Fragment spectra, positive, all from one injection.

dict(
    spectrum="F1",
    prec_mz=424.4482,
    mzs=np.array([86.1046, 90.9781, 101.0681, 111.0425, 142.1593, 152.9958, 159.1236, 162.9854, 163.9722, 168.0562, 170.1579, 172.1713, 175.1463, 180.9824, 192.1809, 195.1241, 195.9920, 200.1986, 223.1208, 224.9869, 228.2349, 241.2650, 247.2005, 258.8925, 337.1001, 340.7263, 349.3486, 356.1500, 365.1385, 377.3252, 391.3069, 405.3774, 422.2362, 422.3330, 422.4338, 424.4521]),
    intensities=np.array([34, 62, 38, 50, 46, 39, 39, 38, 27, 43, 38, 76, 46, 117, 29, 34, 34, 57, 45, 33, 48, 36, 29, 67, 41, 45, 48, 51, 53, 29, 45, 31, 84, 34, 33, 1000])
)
Low-mass fragments fit 159.1236 C6H15N4O+, 142.1593 C9H20N+. Retention 10.0 min.

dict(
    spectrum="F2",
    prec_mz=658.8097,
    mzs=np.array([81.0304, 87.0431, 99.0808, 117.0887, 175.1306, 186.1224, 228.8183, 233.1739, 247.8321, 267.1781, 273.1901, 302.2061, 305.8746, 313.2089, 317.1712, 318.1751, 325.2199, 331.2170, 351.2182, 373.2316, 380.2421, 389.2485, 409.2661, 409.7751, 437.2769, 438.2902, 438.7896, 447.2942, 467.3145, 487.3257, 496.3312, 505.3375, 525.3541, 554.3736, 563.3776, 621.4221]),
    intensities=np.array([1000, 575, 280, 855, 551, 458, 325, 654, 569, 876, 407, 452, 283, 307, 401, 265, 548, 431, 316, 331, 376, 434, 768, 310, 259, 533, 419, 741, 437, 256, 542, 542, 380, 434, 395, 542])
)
Low-mass fragments fit 99.0808 C6H11O+, 87.0431 C4H7O2+. Retention 10.1 min.

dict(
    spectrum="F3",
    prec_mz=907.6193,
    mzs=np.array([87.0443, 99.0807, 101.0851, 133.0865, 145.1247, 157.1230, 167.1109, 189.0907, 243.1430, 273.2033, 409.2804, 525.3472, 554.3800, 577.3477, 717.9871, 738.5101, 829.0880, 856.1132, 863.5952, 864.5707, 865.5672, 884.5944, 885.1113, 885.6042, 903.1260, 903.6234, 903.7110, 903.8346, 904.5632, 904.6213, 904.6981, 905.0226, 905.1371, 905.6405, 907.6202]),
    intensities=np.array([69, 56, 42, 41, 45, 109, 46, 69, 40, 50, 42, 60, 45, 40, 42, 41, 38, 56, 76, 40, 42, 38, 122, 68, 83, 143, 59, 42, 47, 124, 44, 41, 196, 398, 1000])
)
Low-mass fragments fit 157.1230 C9H17O2+, 133.0865 C6H13O3+, 99.0807 C6H11O+, 87.0443 C4H7O2+. Retention 10.2 min.

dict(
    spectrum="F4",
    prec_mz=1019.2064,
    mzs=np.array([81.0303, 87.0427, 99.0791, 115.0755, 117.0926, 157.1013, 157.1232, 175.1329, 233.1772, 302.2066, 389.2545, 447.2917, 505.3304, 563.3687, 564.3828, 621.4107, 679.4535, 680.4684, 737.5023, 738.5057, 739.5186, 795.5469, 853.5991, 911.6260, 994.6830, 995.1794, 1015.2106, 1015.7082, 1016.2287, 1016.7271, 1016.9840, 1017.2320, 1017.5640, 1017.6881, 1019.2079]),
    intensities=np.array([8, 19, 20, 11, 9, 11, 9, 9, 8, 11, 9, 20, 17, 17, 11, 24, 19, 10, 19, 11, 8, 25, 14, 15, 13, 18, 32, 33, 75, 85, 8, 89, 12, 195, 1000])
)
Low-mass fragments fit 157.1013 C12H13+, 115.0755 C6H11O2+. Retention 10.3 min.

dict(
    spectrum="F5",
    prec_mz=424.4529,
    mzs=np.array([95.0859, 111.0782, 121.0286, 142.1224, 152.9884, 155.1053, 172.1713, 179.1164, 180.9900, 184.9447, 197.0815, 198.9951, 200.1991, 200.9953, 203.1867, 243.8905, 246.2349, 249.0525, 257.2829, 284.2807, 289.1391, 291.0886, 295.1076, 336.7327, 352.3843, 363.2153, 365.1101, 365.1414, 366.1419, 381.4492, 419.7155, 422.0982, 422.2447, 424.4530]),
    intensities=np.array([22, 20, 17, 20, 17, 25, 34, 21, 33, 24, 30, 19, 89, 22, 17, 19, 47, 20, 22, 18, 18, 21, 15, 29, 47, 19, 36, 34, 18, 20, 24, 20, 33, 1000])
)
Ion formula probably C28H58NO+. This scan alone may not settle the call. Retention 9.9 min.

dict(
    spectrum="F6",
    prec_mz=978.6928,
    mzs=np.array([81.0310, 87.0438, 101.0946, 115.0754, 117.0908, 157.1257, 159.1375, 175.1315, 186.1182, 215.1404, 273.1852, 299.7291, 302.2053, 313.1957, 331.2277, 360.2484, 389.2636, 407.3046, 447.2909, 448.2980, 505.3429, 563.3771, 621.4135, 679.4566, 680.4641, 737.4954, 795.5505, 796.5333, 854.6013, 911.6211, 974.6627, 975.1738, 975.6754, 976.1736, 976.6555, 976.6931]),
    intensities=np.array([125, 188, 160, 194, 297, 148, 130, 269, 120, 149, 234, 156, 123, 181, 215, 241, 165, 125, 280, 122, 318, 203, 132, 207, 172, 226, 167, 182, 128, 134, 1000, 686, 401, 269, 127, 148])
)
Low-mass fragments fit 115.0754 C6H11O2+, 87.0438 C4H7O2+. Retention 10.0 min.

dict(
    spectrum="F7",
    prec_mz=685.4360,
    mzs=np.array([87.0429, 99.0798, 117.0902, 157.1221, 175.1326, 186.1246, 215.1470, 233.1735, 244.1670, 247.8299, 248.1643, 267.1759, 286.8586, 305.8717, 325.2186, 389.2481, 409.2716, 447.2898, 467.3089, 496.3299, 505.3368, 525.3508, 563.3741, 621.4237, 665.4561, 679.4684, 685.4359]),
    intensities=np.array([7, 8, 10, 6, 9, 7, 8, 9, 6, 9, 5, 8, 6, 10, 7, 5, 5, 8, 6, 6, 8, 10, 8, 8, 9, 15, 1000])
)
Ion formula probably C42H63NaO4P+. This ion alone may not settle the call. Retention 10.3 min.

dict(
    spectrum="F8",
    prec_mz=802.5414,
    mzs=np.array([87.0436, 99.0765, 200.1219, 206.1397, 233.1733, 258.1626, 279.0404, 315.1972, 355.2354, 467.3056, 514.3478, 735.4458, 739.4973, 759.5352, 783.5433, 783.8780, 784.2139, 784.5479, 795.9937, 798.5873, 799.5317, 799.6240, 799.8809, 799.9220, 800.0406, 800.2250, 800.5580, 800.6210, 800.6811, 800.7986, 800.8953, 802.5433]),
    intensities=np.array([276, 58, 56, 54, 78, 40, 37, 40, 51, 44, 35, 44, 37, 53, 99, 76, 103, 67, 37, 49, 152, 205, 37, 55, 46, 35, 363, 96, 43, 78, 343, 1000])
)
Precursor loses HNCO to 759.5352. Low-mass fragments fit 87.0436 C4H7O2+. Retention 10.1 min.

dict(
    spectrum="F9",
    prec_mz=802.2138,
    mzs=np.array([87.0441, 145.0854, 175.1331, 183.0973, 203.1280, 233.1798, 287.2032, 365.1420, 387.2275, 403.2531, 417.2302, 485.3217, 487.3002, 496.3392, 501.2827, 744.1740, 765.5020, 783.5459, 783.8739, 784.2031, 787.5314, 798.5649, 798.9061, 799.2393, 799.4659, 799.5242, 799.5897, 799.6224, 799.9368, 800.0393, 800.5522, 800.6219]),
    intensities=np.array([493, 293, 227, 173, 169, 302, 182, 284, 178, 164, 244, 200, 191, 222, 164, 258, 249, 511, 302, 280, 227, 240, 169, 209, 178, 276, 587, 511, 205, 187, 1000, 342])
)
Precursor loses H2O to 784.2031. Low-mass fragments fit 87.0441 C4H7O2+. Retention 10.1 min.

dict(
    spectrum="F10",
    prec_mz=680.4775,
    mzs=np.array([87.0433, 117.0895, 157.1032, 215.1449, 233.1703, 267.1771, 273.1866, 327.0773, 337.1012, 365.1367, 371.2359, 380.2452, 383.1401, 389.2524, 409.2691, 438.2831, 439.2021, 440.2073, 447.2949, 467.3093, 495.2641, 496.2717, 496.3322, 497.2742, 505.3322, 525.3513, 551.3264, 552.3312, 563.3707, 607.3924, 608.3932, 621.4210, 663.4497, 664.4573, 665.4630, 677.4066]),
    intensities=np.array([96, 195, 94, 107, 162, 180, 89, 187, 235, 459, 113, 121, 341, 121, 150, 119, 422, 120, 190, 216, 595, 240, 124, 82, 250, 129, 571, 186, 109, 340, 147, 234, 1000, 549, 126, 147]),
    ann=["", "", "", "", "", "", "", "C18H16O4P+", "", "", "", "C22H37O3P+•", "C22H24O4P+", "", "", "", "C26H32O4P+", "", "", "", "C30H40O4P+", "C30H41O4P+•", "", "", "", "C33H50O3P+", "C34H48O4P+", "", "", "C38H56O4P+ (loss of C4H11N)", "", "", "C42H64O4P+ (loss of NH3)", "C42H65O4P+•", "", ""]
)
[M+NH4]+ of C42H63O4P, probably Tris(2,4-di-tert-butylphenyl)phosphate, CC(C)(C)c1ccc(OP(=O)(Oc2ccc(C(C)(C)C)cc2C(C)(C)C)Oc2ccc(C(C)(C)C)cc2C(C)(C)C)c(C(C)(C)C)c1. Likely class: Organic phosphoric acids and derivatives. Retention 10.3 min.
Ranked candidates for C42H63O4P [M+NH4]+: 75% Tris(2,4-di-tert-butylphenyl)phosphate, CC(C)(C)c1ccc(OP(=O)(Oc2ccc(C(C)(C)C)cc2C(C)(C)C)Oc2ccc(C(C)(C)C)cc2C(C)(C)C)c(C(C)(C)C)c1 | 25% something else

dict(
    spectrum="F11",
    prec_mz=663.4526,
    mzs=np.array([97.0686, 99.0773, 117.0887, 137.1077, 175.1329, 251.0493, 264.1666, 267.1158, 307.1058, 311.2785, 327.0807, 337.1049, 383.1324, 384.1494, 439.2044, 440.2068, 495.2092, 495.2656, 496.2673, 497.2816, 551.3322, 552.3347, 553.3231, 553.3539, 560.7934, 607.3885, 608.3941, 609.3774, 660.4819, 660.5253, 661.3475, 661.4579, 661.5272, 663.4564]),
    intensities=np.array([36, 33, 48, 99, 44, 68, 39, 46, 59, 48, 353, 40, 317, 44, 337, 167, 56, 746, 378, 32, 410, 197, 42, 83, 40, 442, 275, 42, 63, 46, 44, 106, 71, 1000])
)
[M+H]+ of C42H63O4P, probably Tris(2,4-di-tert-butylphenyl)phosphate, CC(C)(C)c1ccc(OP(=O)(Oc2ccc(C(C)(C)C)cc2C(C)(C)C)Oc2ccc(C(C)(C)C)cc2C(C)(C)C)c(C(C)(C)C)c1. Retention 10.3 min.

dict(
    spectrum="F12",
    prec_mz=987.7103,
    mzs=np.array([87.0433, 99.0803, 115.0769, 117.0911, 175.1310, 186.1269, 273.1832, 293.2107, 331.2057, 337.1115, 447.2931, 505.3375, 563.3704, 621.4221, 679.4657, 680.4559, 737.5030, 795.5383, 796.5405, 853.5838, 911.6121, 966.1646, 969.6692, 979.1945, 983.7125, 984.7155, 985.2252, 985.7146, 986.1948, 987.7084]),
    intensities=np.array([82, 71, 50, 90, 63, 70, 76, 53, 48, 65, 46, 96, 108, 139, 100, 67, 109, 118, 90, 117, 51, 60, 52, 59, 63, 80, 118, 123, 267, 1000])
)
Low-mass fragments fit 117.0911 C6H13O2+, 87.0433 C4H7O2+. Retention 10.0 min.

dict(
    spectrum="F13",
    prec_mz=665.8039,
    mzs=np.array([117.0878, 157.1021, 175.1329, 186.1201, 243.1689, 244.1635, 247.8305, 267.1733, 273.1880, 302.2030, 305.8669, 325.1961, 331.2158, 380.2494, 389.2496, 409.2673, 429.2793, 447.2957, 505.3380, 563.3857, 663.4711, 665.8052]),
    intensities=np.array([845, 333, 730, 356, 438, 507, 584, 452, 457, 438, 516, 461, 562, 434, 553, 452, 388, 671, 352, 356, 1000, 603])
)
Likely inorganic or metal-containing ion. This scan alone may not settle the call. Retention 9.9 min.

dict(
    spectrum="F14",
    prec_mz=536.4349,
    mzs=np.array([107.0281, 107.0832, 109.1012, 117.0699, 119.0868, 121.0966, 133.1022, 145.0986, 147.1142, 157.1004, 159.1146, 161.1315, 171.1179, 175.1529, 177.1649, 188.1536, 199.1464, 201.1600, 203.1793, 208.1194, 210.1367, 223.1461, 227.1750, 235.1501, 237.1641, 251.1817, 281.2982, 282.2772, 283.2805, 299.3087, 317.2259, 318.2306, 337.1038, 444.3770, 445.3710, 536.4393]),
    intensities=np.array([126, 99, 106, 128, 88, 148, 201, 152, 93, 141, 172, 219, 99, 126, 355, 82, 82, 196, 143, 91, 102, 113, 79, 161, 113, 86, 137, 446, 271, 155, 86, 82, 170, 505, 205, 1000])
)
Precursor loses C3H9NO2 to 445.3710. Low-mass fragments fit 161.1315 C12H17+, 157.1004 C12H13+, 121.0966 C4H13N2O2+, 117.0699 C9H9+, 109.1012 C8H13+. Retention 10.0 min.

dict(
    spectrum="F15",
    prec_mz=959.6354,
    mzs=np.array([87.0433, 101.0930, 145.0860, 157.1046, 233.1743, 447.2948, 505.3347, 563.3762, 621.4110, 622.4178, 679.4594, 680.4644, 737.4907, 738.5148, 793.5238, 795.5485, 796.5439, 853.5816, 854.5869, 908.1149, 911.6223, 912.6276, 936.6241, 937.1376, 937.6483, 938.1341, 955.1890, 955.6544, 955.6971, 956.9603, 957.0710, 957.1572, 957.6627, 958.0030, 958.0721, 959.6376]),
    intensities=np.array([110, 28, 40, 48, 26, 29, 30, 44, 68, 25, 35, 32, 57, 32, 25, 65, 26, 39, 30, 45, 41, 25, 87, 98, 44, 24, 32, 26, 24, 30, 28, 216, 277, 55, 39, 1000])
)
Low-mass fragments fit 145.0860 C7H13O3+, 87.0433 C4H7O2+. Retention 9.9 min.

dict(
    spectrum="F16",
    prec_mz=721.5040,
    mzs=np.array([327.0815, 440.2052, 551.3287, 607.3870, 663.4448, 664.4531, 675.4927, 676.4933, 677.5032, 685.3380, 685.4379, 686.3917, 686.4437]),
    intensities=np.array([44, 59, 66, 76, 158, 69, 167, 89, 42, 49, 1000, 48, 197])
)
Ion formula probably C44H70N2O4P+. This ion alone may not settle the call. Some main peaks are unassigned, so the spectrum may be mixed. Retention 10.3 min.

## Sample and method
Sample origin: Homo sapiens
MS platform: maXis
Material: feces
Project: Danone fermentation study
Accession: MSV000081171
